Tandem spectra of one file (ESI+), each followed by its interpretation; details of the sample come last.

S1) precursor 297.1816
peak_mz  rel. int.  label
100.076  999  C5H10NO+
169.134  453  C9H17N2O+
150.078  375
85.029  305  C4H5O2+
297.181  235  C15H25N2O4+ (precursor)
114.066  90
151.082  44
136.062  41
60.081  39
101.079  39
107.049  31
Call: Tentative composition C15H25N2O4+. This scan alone may not settle the call. Eluted at 50 s.

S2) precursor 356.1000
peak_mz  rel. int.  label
180.066  999  C9H10NO3+
162.055  453  C9H8NO2+
180.101  197  C10H14NO2+
121.065  143  C8H9O+
116.071  80  C5H10NO2+
100.076  72  C5H10NO+
338.087  66  C15H16NO8+
138.092  45  C8H12NO+
181.069  43
356.098  41  C15H18NO9+ (precursor)
169.134  40
85.029  37
141.019  36
121.028  32
Call: Likely formula C15H17NO9 ([M+H]+, ion C15H18NO9+). Class: Organooxygen compounds. Eluted at 50 s.

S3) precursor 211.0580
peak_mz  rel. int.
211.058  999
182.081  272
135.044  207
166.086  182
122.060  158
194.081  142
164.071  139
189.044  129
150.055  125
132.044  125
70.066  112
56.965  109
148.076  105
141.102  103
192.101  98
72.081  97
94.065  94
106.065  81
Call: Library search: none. No confident formula. By mass alone: 106.065 C7H8N+. Eluted at 53 s.

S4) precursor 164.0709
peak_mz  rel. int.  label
164.071  999  C9H10NO2+ (precursor)
122.027  173
147.044  98  C9H7O2+
76.022  75
146.060  71  C9H8NO+
136.076  65  C8H10NO+
132.045  56  C8H6NO+
119.049  53  C8H7O+
149.047  40  C8H7NO2+•
95.049  31  C6H7O+
145.048  25
91.054  24  C7H7+
105.001  24
121.028  21  C7H5O2+
122.060  16  C7H8NO+
105.034  16  C7H5O+
119.086  16
137.096  15
Call: Composition C9H10NO2+; not identified further. Eluted at 55 s.

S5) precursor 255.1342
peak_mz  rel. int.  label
175.123  999  C11H15N2+
148.112  858  C10H14N+
209.096  524
105.034  364  C7H5O+
84.081  252  C5H10N+
158.097  159  C11H12N+
151.087  151  C8H11N2O+
168.113  132
255.135  126  C12H19N2O4+ (precursor)
134.097  126  C9H12N+
136.076  113  C8H10NO+
237.124  91  C12H17N2O3+
219.114  83  C12H15N2O2+
94.065  77  C6H8N+
208.097  75  C11H14NO3+
176.107  75  C11H14NO+
177.055  65  C10H9O3+
209.126  63
Call: Likely formula C12H18N2O4 ([M+H]+, ion C12H19N2O4+). Eluted at 56 s.
Possible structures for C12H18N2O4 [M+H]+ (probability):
pyrraline, NC(CCCCn1c(C=O)ccc1CO)C(=O)O, p=0.24
other, p=0.76

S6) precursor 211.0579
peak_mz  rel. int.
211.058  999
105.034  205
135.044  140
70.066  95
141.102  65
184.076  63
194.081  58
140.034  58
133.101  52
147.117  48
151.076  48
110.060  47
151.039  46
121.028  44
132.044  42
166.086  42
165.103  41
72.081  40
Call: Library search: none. No confident formula. By mass alone: 140.034 C6H6NO3+. Eluted at 64 s.

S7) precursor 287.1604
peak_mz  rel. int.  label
130.050  999  C5H8NO3+
99.081  644  C6H11O+
147.077  454  C5H11N2O3+
123.081  396  C8H11O+
84.045  352  C4H6NO+
129.066  349  C5H9N2O2+
95.086  348  C7H11+
141.091  322  C8H13O2+
101.071  220  C4H9N2O+
158.118  199  C8H16NO2+
211.108  154  C10H15N2O3+
81.070  148  C6H9+
287.160  121  C13H23N2O5+ (precursor)
141.102  108  C7H13N2O+
83.061  101  C4H7N2+
140.107  99  C8H14NO+
269.150  99  C13H21N2O4+
86.097  96  C5H12N+
Call: Likely formula C13H22N2O5 ([M+H]+, ion C13H23N2O5+). Eluted at 65 s.

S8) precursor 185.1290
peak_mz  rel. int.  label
126.091  999  C7H12NO+
109.029  624
125.107  247  C7H13N2+
185.129  194  C9H17N2O2+ (precursor)
115.087  141  C5H11N2O+
143.118  130  C7H15N2O+
110.032  90
98.060  68  C5H8NO+
100.076  66  C5H10NO+
138.055  46
110.990  38
83.086  32
Call: [M+H]+ of C9H16N2O2; best candidate, uncertain: N-[3-(2-oxopyrrolidin-1-yl)propyl]acetamide, CC(=O)NCCCN1CCCC1=O. Eluted at 66 s.
Possible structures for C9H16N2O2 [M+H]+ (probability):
N-[3-(2-oxopyrrolidin-1-yl)propyl]acetamide, CC(=O)NCCCN1CCCC1=O, p=0.52
other, p=0.48

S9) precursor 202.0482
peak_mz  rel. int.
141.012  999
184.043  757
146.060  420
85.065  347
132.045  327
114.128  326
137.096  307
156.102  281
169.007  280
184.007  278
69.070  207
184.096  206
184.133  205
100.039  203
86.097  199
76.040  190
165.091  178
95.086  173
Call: Tentative composition C9H9NNaO3+. Another ion of the same compound would help confirm this. Much of the strong signal is not assigned to this ion. Eluted at 67 s.

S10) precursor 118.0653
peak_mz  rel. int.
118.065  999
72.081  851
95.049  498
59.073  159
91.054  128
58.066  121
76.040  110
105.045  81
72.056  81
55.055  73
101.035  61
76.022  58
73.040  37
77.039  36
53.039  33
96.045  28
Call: Tentative composition C8H8N+. Eluted at 68 s.

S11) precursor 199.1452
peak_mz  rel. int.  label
140.107  999  C8H14NO+
157.134  370  C8H17N2O+
199.144  330  C10H19N2O2+ (precursor)
154.086  143  C8H12NO2+
98.060  129  C5H8NO+
135.081  121  C9H11O+
126.091  101  C7H12NO+
93.070  84  C7H9+
139.123  80  C8H15N2+
153.091  78  C9H13O2+
81.034  71  C5H5O+
163.076  63
95.086  61  C7H11+
181.085  58
140.047  52
107.086  49  C8H11+
152.107  41  C9H14NO+
95.049  40  C6H7O+
Call: Likely formula C10H18N2O2 ([M+H]+, ion C10H19N2O2+). Eluted at 69 s.

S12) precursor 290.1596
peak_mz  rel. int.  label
85.029  999  C4H5O2+
290.160  959  C13H24NO6+ (precursor)
129.055  426  C6H9O3+
231.087  379  C10H15O6+
60.081  260  C3H10N+
101.060  208  C5H9O2+
213.076  105  C10H13O5+
127.039  91  C6H7O3+
111.044  72  C6H7O2+
103.039  64  C4H7O3+
144.102  58  C7H14NO2+
122.027  53
147.066  36
Call: Tentatively the lipid CAR 6:1;O2 (C13H23NO6, [M+H]+). Eluted at 71 s.

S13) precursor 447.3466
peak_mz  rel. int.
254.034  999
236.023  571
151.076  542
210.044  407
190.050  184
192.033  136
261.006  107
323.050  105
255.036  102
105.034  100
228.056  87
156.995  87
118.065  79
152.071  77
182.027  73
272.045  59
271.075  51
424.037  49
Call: Tentative composition C28H47O4+. This scan alone may not settle the call. Much of the strong signal is not assigned to this ion. Eluted at 72 s.

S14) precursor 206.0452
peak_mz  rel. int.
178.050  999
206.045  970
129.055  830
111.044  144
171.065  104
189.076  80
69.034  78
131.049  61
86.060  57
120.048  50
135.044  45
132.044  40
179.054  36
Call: Composition C10H8NO4+; not identified further. This scan alone may not settle the call. Eluted at 72 s.

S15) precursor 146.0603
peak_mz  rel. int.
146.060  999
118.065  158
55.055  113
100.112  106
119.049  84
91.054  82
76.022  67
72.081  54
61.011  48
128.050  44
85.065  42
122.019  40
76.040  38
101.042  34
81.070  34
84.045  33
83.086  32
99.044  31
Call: Composition C9H8NO+; not identified further. Eluted at 73 s.

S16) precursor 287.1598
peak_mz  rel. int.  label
130.050  999  C5H8NO3+
99.081  721  C6H11O+
147.077  450  C5H11N2O3+
123.081  382  C8H11O+
129.066  353  C5H9N2O2+
84.045  348  C4H6NO+
95.086  313  C7H11+
141.091  262  C8H13O2+
158.118  212  C8H16NO2+
101.071  206  C4H9N2O+
81.070  150  C6H9+
287.160  115  C13H23N2O5+ (precursor)
140.107  103  C8H14NO+
83.061  93  C4H7N2+
269.150  91  C13H21N2O4+
102.055  85  C4H8NO2+
252.123  60  C13H18NO4+
242.139  47  C12H20NO4+
Call: Likely formula C13H22N2O5 ([M+H]+, ion C13H23N2O5+). Eluted at 76 s.

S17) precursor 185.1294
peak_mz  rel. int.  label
126.091  999  C7H12NO+
109.029  870
125.107  243  C7H13N2+
185.129  178  C9H17N2O2+ (precursor)
143.118  134  C7H15N2O+
110.032  119
100.076  74  C5H10NO+
138.055  69
98.060  64  C5H8NO+
153.055  62
89.042  55
83.086  50  C6H11+
125.060  44  C7H9O2+
121.065  37
109.065  34
93.070  34
Call: [M+H]+ of C9H16N2O2; best candidate, uncertain: N-[3-(2-oxopyrrolidin-1-yl)propyl]acetamide, CC(=O)NCCCN1CCCC1=O. Eluted at 78 s.
Possible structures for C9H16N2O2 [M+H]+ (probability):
N-[3-(2-oxopyrrolidin-1-yl)propyl]acetamide, CC(=O)NCCCN1CCCC1=O, p=0.53
other, p=0.47

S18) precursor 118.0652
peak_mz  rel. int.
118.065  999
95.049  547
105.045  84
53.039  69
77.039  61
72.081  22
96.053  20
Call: Tentative composition C8H8N+. Eluted at 79 s.

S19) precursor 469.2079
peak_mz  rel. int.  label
130.050  999  C5H8NO3+
188.071  561  C11H10NO2+
265.118  270  C13H17N2O4+
129.066  148  C5H9N2O2+
136.076  145  C8H10NO+
205.097  134  C11H13N2O2+
147.077  126  C5H11N2O3+
146.060  111  C9H8NO+
84.045  101  C4H6NO+
248.092  85  C13H14NO4+
91.054  67  C7H7+
247.108  56  C13H15N2O3+
101.071  31
Call: Tentative composition C24H29N4O6+. Class: Carboxylic acids and derivatives. Eluted at 81 s.

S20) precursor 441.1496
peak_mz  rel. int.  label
161.063  999
130.050  734  C5H8NO3+
84.045  456  C4H6NO+
288.071  374  C11H14NO8+
136.076  369  C8H10NO+
178.090  361
129.066  233  C5H9N2O2+
101.060  174  C5H9O2+
247.108  155  C13H15N2O3+
91.054  132  C7H7+
265.118  121  C13H17N2O4+
141.018  105  C6H5O4+
83.061  68  C4H7N2+
287.087  66  C11H15N2O7+
147.077  65  C5H11N2O3+
248.091  44
61.011  42
219.113  41  C12H15N2O2+
Call: Likely formula C19H24N2O10 ([M+H]+, ion C19H25N2O10+). Class: Carboxylic acids and derivatives. Eluted at 83 s.
Possible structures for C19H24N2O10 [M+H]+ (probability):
NC(=O)CCC(NC(=O)Cc1ccccc1)C(=O)OC1OC(C(=O)O)C(O)C(O)C1O (in silico), p=0.13
other, p=0.87

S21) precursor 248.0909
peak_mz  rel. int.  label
130.050  999  C5H8NO3+
84.045  650  C4H6NO+
136.076  440  C8H10NO+
91.054  376  C7H7+
102.055  165  C4H8NO2+
137.079  71
129.066  69
83.061  41
101.071  36
Call: [M+H-H2O]+ of C13H15NO5; a weak lead is N-Phenylacetylglutamic acid, O=C(O)CCC(NC(=O)Cc1ccccc1)C(=O)O or something close to it. Class: Carboxylic acids and derivatives. Eluted at 93 s.
Possible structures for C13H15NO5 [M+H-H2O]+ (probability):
N-Phenylacetylglutamic acid, O=C(O)CCC(NC(=O)Cc1ccccc1)C(=O)O, p=0.45
other, p=0.55

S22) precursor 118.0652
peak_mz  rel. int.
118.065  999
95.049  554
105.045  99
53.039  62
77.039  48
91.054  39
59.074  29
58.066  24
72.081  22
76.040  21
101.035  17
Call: Tentative composition C8H8N+. Eluted at 99 s.

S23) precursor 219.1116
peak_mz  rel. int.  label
136.076  999  C8H10NO+
84.045  806  C4H6NO+
91.054  450  C7H7+
83.061  113  C4H7N2+
102.055  103  C4H8NO2+
101.071  84  C4H9N2O+
219.113  77  C12H15N2O2+ (precursor)
56.050  41  C3H6N+
200.128  36
137.079  31
Call: Likely formula C12H14N2O2 ([M+H]+, ion C12H15N2O2+). Eluted at 101 s.

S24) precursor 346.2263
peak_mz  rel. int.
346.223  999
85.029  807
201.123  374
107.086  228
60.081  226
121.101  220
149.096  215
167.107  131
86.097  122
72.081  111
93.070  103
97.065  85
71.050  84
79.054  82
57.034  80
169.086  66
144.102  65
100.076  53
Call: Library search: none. No confident formula. By mass alone: 144.102 C7H14NO2+, 121.101 C9H13+, 107.086 C8H11+, 100.076 C5H10NO+, 97.065 C6H9O+, 93.070 C7H9+, 86.097 C5H12N+, 85.029 C4H5O2+, 79.054 C6H7+, 72.081 C4H10N+, 71.050 C4H7O+, 60.081 C3H10N+, 57.034 C3H5O+. Eluted at 110 s.

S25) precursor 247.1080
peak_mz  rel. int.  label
91.054  999  C7H7+ benzyl/tropylium
136.076  995  C8H10NO+ from *NC(=O)Cc1ccccc1
84.045  813  C4H6NO+
129.066  640  C5H9N2O2+
85.029  554  C4H5O2+
130.050  140  C5H8NO3+ from *C(CCC(N)=O)C(=O)O
102.055  96  C4H8NO2+
83.061  90  C4H7N2+
187.097  88
101.071  68  C4H9N2O+
60.081  47  C3H10N+
86.032  40
247.109  31  C13H15N2O3+ (precursor)
Call: [M+H-H2O]+ of C13H16N2O4, probably Phenylacetylglutamine, NC(=O)CCC(NC(=O)Cc1ccccc1)C(=O)O. Class: Carboxylic acids and derivatives. Eluted at 112 s.
Possible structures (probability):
Phenylacetylglutamine, NC(=O)CCC(NC(=O)Cc1ccccc1)C(=O)O as [M+H-H2O]+, p=0.90
Antineoplaston A10, O=C1CCC(NC(=O)Cc2ccccc2)C(=O)N1 as [M+H]+, p=0.07
other, p=0.03

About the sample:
Source: Homo sapiens
MS platform: Q Exactive
Study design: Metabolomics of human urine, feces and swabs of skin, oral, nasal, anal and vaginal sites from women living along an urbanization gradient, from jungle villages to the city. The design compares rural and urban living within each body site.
Clinical group: healthy
Material: urine
Method: C18 positive ESI, Q Exactive
Extract: methanol
Dataset: Amerindians UrbanizationGradient
Keywords: feces, urine, skin, urban
